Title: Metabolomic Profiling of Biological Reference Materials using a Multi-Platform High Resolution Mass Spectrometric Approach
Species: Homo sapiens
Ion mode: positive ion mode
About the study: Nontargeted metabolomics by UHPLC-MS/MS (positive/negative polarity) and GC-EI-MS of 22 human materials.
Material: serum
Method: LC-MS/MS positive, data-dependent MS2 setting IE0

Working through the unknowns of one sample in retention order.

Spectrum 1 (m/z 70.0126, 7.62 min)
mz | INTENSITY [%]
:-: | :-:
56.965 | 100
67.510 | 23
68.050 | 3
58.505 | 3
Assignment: Reads as inorganic or metal-containing ion. This scan alone may not settle the call.

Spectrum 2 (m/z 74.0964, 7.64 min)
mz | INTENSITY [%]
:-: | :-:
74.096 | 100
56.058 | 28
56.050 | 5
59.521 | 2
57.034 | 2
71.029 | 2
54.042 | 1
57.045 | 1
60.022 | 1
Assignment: Ion formula C4H12N+; adduct and structure open.

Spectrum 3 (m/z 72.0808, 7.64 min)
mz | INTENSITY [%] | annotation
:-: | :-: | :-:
72.081 | 100 | C4H10N+ precursor
55.055 | 60 | C4H7+ loss of NH3
57.058 | 21 | 
56.050 | 2 | 
53.039 | 1 | 
Assignment: C4H10N+; most likely C4H9N as [M+H]+. No structure assigned.
Possible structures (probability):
- Pyrrolidine, C1CCNC1 as [M+H]+, p=0.19
- 1-amino-2-methylpropan-2-ol, CC(C)(O)CN as [M+H-H2O]+, p=0.05
- other, p=0.76

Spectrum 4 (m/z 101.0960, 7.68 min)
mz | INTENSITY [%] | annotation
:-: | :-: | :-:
83.085 | 100 | C6H11+ loss of H2O
55.055 | 74 | C4H7+ loss of C2H6O
59.049 | 34 | C3H7O+ loss of C3H6
73.065 | 26 | C4H9O+ loss of C2H4
101.096 | 22 | C6H13O+ precursor
83.049 | 9 | 
57.070 | 7 | C4H9+ loss of C2H4O
60.045 | 7 | 
89.002 | 7 | 
58.065 | 6 | 
69.033 | 5 | 
90.001 | 5 | 
59.930 | 5 | 
61.954 | 4 | 
Assignment: C6H13O+; most likely C6H12O as [M+H]+. No structure assigned.

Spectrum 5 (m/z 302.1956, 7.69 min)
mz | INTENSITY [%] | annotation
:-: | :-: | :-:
302.196 | 100 | C15H28NO5+ precursor
102.091 | 74 | C5H12NO+
123.117 | 20 | C9H15+
62.060 | 5 | C2H8NO+
128.107 | 2 | 
184.169 | 2 | 
81.070 | 2 | 
Assignment: [M+H]+ of C15H27NO5; best candidate, uncertain: CC1(C)CC(OC(=O)CCC(=O)O)CC(C)(C)N1CCO.
Possible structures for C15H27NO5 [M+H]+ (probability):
- CC1(C)CC(OC(=O)CCC(=O)O)CC(C)(C)N1CCO, p=0.65
- CC1(C)CC(O)CC(C)(C)N1CCOC(=O)CCC(=O)O, p=0.05
- CCON1C(C)(C)CC(OC(=O)CCC(=O)O)CC1(C)C, p=0.04
- CC(O)N1C(C)(C)CC(OC(=O)CCC(=O)O)CC1(C)C, p=0.03
- other, p=0.23

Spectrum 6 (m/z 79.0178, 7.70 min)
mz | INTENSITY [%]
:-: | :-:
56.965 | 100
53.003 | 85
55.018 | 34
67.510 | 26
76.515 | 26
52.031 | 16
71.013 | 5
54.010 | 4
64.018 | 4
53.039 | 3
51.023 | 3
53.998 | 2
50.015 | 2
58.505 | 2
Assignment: Ion formula C5H3O+; adduct and structure open. Possibly formed in the source.

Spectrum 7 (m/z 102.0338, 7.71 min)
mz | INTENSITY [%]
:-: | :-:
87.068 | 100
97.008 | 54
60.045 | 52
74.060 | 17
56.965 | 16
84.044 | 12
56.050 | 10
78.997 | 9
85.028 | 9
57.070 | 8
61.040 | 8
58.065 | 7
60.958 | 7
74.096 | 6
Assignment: No confident match or formula.

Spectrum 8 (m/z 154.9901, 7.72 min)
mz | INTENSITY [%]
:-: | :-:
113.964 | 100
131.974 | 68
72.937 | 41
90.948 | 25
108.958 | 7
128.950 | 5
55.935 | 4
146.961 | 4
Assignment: Reads as inorganic or metal-containing ion.

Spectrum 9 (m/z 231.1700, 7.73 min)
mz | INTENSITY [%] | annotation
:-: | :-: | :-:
86.096 | 100 | C5H12N+
231.170 | 16 | C11H23N2O3+ precursor
168.138 | 11 | C10H18NO+ loss of CH5NO2
84.081 | 9 | C5H10N+
130.086 | 3 | 
185.165 | 2 | 
118.086 | 2 | 
Assignment: Tentatively H-Ile-Val-OH, CCC(C)C(N)C(=O)NC(C(=O)O)C(C)C or a related isomer (C11H22N2O3, [M+H]+). Class: Carboxylic acids and derivatives.
Possible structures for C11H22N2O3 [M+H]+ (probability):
- H-Ile-Val-OH, CCC(C)C(N)C(=O)NC(C(=O)O)C(C)C, p=0.38
- Leucylvaline, CC(C)CC(N)C(=O)NC(C(=O)O)C(C)C, p=0.06
- other, p=0.56

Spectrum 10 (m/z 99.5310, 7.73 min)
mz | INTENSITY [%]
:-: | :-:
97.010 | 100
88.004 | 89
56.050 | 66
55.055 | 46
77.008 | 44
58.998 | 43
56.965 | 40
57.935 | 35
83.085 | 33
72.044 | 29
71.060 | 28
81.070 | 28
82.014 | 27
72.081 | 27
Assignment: Unassigned.

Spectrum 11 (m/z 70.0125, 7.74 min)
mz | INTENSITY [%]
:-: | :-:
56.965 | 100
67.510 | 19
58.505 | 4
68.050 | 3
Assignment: Reads as inorganic or metal-containing ion. This scan alone may not settle the call.

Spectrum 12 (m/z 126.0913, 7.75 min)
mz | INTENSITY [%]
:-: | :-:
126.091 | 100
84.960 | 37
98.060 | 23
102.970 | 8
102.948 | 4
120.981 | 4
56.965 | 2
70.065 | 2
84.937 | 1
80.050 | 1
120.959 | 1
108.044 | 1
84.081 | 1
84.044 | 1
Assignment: Ion formula C7H12NO+; adduct and structure open. Possibly formed in the source.

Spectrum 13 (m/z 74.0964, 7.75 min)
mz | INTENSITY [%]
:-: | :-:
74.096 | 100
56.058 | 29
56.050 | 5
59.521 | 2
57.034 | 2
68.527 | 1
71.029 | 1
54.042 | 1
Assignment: Ion formula C4H12N+; adduct and structure open.

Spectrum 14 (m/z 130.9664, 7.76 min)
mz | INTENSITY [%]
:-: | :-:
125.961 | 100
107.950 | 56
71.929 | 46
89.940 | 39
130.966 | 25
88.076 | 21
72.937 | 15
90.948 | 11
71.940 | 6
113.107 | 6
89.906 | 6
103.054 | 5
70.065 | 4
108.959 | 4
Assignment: Reads as inorganic or metal-containing ion.

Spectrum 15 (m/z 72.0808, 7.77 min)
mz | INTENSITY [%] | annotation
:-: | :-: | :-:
72.081 | 100 | C4H10N+ precursor
55.055 | 60 | C4H7+ loss of NH3
57.058 | 21 | 
53.039 | 2 | 
56.050 | 2 | 
Assignment: C4H10N+; most likely C4H9N as [M+H]+. No structure assigned.
Possible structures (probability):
- Pyrrolidine, C1CCNC1 as [M+H]+, p=0.19
- 1-amino-2-methylpropan-2-ol, CC(C)(O)CN as [M+H-H2O]+, p=0.05
- other, p=0.76
